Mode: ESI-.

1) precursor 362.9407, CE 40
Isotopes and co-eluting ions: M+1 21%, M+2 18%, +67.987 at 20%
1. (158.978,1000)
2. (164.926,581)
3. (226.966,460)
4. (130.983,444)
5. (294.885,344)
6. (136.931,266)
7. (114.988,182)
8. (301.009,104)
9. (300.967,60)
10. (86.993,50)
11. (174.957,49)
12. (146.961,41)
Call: Likely inorganic or metal-containing ion. (p = 0.80). RT 11.6 min.

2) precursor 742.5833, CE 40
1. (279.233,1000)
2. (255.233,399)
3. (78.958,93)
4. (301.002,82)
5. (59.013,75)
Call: Ion formula probably C42H80NO9-. The spectrum may be mixed. RT 11.6 min.

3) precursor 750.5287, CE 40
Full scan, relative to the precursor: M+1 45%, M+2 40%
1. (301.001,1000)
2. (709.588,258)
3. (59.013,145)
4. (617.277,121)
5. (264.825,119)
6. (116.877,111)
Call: Ion formula probably C39H77NO10P-. RT 11.6 min.

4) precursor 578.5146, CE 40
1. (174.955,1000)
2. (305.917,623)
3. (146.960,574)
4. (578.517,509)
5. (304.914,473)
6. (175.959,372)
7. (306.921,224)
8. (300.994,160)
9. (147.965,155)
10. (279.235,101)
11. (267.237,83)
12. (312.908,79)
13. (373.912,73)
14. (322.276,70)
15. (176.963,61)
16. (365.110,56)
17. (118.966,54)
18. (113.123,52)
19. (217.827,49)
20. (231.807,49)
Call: Likely inorganic or metal-containing ion. (p = 0.80) The spectrum may be mixed. RT 11.6 min.

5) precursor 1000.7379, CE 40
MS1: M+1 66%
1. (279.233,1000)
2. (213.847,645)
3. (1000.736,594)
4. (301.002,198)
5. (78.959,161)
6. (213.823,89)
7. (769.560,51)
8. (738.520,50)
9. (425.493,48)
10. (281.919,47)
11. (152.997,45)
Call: Ion formula probably C59H103NO9P-. RT 11.6 min.

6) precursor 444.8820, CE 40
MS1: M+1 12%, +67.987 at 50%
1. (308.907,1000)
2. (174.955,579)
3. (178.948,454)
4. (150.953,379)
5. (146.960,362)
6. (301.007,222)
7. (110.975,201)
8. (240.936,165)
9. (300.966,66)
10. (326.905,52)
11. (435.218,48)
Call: Likely inorganic or metal-containing ion. (p = 0.80). RT 11.6 min.

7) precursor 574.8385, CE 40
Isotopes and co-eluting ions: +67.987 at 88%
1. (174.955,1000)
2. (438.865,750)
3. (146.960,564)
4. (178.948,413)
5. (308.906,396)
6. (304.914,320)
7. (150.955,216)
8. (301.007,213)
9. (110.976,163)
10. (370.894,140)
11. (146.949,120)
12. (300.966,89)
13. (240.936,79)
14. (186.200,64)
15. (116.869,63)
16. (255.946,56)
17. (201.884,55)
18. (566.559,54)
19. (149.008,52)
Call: Likely inorganic or metal-containing ion. (p = 0.80). RT 11.6 min.

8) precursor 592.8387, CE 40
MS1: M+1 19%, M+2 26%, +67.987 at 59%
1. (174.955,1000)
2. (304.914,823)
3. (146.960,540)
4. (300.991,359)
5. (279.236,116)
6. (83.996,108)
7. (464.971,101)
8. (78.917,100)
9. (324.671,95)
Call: Likely inorganic or metal-containing ion. (p = 0.80). RT 11.6 min.

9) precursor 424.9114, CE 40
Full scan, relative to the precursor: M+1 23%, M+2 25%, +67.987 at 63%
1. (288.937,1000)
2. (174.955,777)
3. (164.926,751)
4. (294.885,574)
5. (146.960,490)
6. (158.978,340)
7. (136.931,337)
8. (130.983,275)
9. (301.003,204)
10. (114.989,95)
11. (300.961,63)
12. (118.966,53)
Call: Likely inorganic or metal-containing ion. (p = 0.80). RT 11.6 min.

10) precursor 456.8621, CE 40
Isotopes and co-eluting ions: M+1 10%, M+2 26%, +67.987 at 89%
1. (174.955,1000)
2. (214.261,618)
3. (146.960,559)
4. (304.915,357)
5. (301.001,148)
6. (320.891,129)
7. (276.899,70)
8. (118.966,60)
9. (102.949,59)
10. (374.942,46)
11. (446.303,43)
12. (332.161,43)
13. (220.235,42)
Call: Likely inorganic or metal-containing ion. (p = 0.80). RT 11.6 min.

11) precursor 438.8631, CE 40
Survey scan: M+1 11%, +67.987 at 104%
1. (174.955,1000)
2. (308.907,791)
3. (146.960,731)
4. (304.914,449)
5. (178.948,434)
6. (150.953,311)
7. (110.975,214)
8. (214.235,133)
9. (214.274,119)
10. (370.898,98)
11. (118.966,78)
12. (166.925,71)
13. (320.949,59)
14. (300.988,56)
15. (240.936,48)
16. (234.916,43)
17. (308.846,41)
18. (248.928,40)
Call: Likely inorganic or metal-containing ion. (p = 0.80). RT 11.6 min.

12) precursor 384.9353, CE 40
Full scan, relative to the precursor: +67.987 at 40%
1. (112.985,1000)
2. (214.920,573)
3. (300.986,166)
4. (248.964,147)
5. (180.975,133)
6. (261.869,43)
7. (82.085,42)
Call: Reads as salt cluster ion (C6O6F9Na2-). (p = 0.96). RT 11.6 min.

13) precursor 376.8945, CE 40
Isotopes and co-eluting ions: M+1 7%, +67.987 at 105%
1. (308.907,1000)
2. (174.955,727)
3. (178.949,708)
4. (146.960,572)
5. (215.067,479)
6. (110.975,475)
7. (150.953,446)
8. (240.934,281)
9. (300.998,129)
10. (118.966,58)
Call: Likely inorganic or metal-containing ion. (p = 0.80). RT 11.6 min.

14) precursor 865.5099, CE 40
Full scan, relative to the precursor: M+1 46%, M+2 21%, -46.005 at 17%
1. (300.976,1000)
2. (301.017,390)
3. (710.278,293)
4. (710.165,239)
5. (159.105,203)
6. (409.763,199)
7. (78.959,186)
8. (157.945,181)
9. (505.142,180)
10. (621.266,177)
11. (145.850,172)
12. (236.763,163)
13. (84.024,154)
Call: Ion formula probably C43H78O15P-. This ion alone may not settle the call. Some main peaks are unassigned, so the spectrum may be mixed. RT 11.6 min.

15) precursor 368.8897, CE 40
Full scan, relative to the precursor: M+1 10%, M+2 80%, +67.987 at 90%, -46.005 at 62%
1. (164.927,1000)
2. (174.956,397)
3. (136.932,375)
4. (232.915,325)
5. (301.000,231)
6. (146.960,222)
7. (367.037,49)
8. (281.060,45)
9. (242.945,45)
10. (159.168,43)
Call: Likely inorganic or metal-containing ion. (p = 0.80). RT 11.6 min.

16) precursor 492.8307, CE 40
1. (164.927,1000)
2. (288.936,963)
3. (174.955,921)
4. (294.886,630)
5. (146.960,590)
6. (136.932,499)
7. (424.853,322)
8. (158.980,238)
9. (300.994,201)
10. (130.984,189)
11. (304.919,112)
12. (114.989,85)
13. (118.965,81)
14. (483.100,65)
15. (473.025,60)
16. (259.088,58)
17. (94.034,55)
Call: Likely inorganic or metal-containing ion. (p = 0.80) The spectrum may be mixed. RT 11.6 min.

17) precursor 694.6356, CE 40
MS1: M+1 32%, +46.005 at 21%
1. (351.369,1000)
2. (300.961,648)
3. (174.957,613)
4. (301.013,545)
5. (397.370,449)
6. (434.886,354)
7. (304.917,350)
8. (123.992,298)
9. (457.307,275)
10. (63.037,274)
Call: Ion formula probably C43H84NO5-. A better scan would help confirm this. Some main peaks are unassigned, so the spectrum may be mixed. RT 11.6 min.

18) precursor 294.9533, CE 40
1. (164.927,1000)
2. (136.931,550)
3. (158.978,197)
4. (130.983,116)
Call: Likely inorganic or metal-containing ion. (p = 0.80) The spectrum may be mixed. RT 11.6 min.

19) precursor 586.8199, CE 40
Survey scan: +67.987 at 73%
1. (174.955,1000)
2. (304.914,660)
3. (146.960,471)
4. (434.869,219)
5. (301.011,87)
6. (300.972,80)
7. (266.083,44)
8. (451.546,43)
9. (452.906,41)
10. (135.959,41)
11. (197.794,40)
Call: Likely inorganic or metal-containing ion. (p = 0.80). RT 11.6 min.

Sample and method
Sample origin: Triticum aestivum
Instrument: Thermo Q Exactive HF-X Orbitrap
Strain: Zhengmai 7698
Extract: 80% methanol
Material: grain
Method: negative polarity, C18
Run details: cultivar: ZM7698; chromatography: Reversed phase; Thermo Hypersil GOLD C18 (100 x 2.1mm, 1.9um)
Data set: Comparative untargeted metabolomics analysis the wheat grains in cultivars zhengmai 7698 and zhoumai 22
